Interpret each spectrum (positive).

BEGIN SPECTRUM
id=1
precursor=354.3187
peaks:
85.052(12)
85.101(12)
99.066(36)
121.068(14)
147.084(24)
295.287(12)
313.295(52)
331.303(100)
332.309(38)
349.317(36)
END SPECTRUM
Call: Fragments with one fitting formula: 85.101 C6H13+. RT 698 s.

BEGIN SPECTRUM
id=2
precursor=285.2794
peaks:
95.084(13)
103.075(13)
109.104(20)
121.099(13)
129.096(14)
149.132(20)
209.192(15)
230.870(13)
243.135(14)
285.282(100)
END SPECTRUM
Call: Best ion formula, uncertain: C18H37O2+. RT 698 s.

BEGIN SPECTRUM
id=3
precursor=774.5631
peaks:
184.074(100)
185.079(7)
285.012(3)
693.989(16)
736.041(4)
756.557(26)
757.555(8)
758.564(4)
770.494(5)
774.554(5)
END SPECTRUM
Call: Likely the lipid PC 34:2;O (C42H80NO9P, [M+H]+). (p = 0.75). RT 709 s.
Peak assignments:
- m/z 756.557 C42H79NO8P+ (loss of H2O)
- m/z 184.074 C5H15NO4P+

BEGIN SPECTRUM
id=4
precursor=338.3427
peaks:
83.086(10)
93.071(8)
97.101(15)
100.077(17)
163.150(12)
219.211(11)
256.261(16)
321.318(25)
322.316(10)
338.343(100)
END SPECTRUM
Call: Likely the lipid FA 22:1 amide (C22H43NO, [M+H]+). RT 704 s.

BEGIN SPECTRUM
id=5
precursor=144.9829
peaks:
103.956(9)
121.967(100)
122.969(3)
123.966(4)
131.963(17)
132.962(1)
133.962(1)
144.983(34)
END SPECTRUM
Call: Best ion formula, uncertain: C5H2N2NaS+. This spectrum alone may not be enough to confirm it. Much of the strong signal is not assigned to this ion. RT 696 s.

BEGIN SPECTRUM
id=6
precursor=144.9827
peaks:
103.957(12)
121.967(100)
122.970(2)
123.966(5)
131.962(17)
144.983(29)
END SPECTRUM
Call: Best ion formula, uncertain: C5H2N2NaS+. This spectrum alone may not be enough to confirm it. Much of the strong signal is not assigned to this ion. RT 694 s.

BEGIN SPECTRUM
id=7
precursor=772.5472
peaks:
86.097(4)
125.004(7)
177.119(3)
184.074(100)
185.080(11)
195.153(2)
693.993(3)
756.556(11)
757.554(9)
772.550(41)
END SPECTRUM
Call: Likely the lipid PC 34:3;O (C42H78NO9P, [M+H]+). (p = 0.84). RT 715 s.
Peak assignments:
- m/z 772.550 precursor
- m/z 184.074 C5H15NO4P+

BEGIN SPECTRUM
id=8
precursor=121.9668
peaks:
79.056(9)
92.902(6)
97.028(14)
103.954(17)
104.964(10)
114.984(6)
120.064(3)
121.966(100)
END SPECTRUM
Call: Reads as inorganic or metal-containing ion. This scan alone may not settle the call. (p = 0.66). RT 692 s.

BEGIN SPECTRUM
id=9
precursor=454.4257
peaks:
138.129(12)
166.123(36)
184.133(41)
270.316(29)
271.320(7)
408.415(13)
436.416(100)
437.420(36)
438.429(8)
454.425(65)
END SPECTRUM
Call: Tentatively 10-(octadecylamino)-10-oxodecanoic acid, CCCCCCCCCCCCCCCCCCNC(=O)CCCCCCCCC(=O)O or a related isomer (C28H55NO3, [M+H]+). Likely class: Fatty Acyls. (p = 0.63). RT 715 s.
Peak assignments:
- m/z 454.425 precursor
- m/z 436.416 C28H54NO2+ (loss of H2O)
- m/z 270.316 C18H40N+
- m/z 184.133 C10H18NO2+
- m/z 166.123 C10H16NO+
- m/z 138.129 C9H16N+
Candidates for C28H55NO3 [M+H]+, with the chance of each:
- 10-(octadecylamino)-10-oxodecanoic acid, CCCCCCCCCCCCCCCCCCNC(=O)CCCCCCCCC(=O)O 0.63
- something else 0.37

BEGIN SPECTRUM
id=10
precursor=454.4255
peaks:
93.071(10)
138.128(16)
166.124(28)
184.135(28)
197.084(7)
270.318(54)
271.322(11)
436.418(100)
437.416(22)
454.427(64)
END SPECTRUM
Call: Tentatively 10-(octadecylamino)-10-oxodecanoic acid, CCCCCCCCCCCCCCCCCCNC(=O)CCCCCCCCC(=O)O or a related isomer (C28H55NO3, [M+H]+). Likely class: Fatty Acyls. (p = 0.62). RT 716 s.
Peak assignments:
- m/z 454.427 precursor
- m/z 436.418 C28H54NO2+ (loss of H2O)
- m/z 270.318 C18H40N+
- m/z 184.135 C10H18NO2+
- m/z 166.124 C10H16NO+
- m/z 138.128 C9H16N+
- m/z 93.071 C7H9+
Candidates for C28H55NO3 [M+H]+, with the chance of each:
- 10-(octadecylamino)-10-oxodecanoic acid, CCCCCCCCCCCCCCCCCCNC(=O)CCCCCCCCC(=O)O 0.62
- something else 0.38

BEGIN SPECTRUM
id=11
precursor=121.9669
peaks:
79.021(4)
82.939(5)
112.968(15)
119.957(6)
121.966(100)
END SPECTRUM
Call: Reads as inorganic or metal-containing ion. (p = 0.65). RT 693 s.

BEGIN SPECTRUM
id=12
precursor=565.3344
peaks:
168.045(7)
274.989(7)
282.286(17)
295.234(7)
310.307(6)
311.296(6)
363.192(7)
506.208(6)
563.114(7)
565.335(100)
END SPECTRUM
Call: Unknown. RT 712 s.

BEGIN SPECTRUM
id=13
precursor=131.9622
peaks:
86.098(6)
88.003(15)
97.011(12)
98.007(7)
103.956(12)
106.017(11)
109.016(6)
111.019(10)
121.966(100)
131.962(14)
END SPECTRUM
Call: Reads as inorganic or metal-containing ion. (p = 0.80). RT 693 s.

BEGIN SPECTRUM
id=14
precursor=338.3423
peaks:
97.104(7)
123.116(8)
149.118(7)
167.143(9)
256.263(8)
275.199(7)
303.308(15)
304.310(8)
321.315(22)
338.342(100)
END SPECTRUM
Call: Best ion formula, uncertain: C22H44NO+. RT 705 s.

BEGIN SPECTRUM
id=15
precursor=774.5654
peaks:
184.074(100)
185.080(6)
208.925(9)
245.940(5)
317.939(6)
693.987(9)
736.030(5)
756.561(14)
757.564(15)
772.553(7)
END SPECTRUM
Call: C42H81NO9P+; most likely C42H80NO9P as [M+H]+. No structure assigned. Likely class: Glycerophospholipids. (p = 0.81). RT 709 s.
Peak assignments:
- m/z 757.564 C42H80NO8P+•
- m/z 756.561 C42H79NO8P+ (loss of H2O)
- m/z 184.074 C5H15NO4P+

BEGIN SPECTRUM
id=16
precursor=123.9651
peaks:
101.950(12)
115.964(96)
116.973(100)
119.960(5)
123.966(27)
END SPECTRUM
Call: Reads as inorganic or metal-containing ion. (p = 0.80). RT 712 s.

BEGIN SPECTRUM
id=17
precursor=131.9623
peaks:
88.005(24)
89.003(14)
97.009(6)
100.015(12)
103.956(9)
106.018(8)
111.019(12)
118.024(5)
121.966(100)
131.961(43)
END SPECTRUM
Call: Reads as inorganic or metal-containing ion. (p = 0.80). RT 694 s.

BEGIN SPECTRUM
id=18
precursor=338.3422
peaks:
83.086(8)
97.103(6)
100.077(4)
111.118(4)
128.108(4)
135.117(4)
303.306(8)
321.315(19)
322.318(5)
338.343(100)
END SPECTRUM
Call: Ion formula C22H44NO+; adduct and structure open. Likely class: Fatty Acyls. (p = 1.00). RT 715 s.
Peak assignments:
- m/z 338.343 precursor
- m/z 303.306 C22H39+ (loss of H2O + NH3)
- m/z 135.117 C10H15+
- m/z 128.108 C7H14NO+
- m/z 111.118 C8H15+
- m/z 100.077 C5H10NO+
- m/z 83.086 C6H11+

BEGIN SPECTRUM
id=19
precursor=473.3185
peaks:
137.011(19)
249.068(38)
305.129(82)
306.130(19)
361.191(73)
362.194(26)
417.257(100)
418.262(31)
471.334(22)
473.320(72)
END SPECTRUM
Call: Ion formula C29H46O3P+; adduct and structure open. This scan alone may not settle the call. RT 721 s.

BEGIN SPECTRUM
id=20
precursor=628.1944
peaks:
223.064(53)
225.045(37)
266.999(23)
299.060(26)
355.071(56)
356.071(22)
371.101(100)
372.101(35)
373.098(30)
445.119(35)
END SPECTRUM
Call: Reads as siloxane background ion. (p = 0.95). RT 704 s.

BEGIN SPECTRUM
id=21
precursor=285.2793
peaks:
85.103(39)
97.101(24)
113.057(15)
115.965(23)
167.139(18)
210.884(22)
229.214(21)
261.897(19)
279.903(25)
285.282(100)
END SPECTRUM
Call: Best ion formula, uncertain: C18H37O2+. Much of the strong signal is not assigned to this ion. RT 700 s.

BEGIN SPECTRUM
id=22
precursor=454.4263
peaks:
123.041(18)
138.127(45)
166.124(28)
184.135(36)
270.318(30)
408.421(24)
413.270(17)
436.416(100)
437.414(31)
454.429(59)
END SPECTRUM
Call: Ion formula C28H56NO3+; adduct and structure open. This scan alone may not settle the call. (p = 0.93). RT 717 s.
Peak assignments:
- m/z 454.429 precursor
- m/z 436.416 C28H54NO2+ (loss of H2O)
- m/z 408.421 C27H54NO+ (loss of CH2O2)
- m/z 270.318 C18H40N+
- m/z 184.135 C10H18NO2+
- m/z 166.124 C10H16NO+
- m/z 138.127 C9H16N+

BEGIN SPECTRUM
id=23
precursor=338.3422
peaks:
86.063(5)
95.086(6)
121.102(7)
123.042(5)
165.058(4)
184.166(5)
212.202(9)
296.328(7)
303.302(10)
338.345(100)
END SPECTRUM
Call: Best ion formula, uncertain: C22H44NO+. RT 703 s.

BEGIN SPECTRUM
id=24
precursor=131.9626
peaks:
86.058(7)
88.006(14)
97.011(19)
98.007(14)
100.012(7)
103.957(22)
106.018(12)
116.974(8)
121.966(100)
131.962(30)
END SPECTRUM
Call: Reads as inorganic or metal-containing ion. This scan alone may not settle the call. (p = 0.54). RT 713 s.

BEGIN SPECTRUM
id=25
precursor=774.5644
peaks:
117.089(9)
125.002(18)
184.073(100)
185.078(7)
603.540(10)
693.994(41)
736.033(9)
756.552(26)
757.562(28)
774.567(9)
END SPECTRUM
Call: Likely the lipid PC 34:2;O (C42H80NO9P, [M+H]+). (p = 0.75). RT 711 s.
Peak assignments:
- m/z 774.567 precursor
- m/z 757.562 C42H80NO8P+•
- m/z 603.540 C39H71O4+
- m/z 184.073 C5H15NO4P+

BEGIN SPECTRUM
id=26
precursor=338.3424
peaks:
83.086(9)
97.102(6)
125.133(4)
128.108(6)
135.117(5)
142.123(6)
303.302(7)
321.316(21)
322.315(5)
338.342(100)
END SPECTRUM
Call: Likely the lipid FA 22:1 amide (C22H43NO, [M+H]+). (p = 0.89). RT 714 s.
Peak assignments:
- m/z 338.342 precursor
- m/z 321.316 C22H41O+ (loss of NH3)
- m/z 142.123 C8H16NO+
- m/z 135.117 C10H15+
- m/z 128.108 C7H14NO+
- m/z 125.133 C9H17+
- m/z 97.102 C7H13+
- m/z 83.086 C6H11+

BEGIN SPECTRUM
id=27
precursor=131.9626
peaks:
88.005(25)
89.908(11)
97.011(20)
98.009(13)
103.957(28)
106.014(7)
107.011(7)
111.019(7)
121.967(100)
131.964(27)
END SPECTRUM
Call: Reads as inorganic or metal-containing ion. (p = 0.80). RT 695 s.

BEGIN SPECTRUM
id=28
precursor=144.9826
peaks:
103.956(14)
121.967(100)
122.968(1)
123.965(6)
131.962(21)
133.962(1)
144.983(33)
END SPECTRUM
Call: Best ion formula, uncertain: C5H2N2NaS+. This spectrum alone may not be enough to confirm it. Much of the strong signal is not assigned to this ion. RT 695 s.

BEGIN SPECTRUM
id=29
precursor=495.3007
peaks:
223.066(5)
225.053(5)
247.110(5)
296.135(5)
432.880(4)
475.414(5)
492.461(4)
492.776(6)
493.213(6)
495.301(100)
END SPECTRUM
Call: Best ion formula, uncertain: C29H45NaO3P+. This ion alone may not settle the call. RT 720 s.

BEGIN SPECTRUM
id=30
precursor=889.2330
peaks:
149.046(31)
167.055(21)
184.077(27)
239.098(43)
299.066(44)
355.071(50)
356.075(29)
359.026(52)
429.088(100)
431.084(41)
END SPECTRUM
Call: Unknown. RT 722 s.

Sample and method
Source: Mus musculus
Acquired on: maXis 4G
Preparation in this study: Plasma extracted with 100% methanol, lyophilized, resuspended in 50:50 methanol:water; undiluted and 10x dilution injected; LC-MS/MS on maXis 4G qTOF.
Run details: dose: undiluted; setting: germ-free; extract: methanol; material: peripheral blood plasma
Dataset: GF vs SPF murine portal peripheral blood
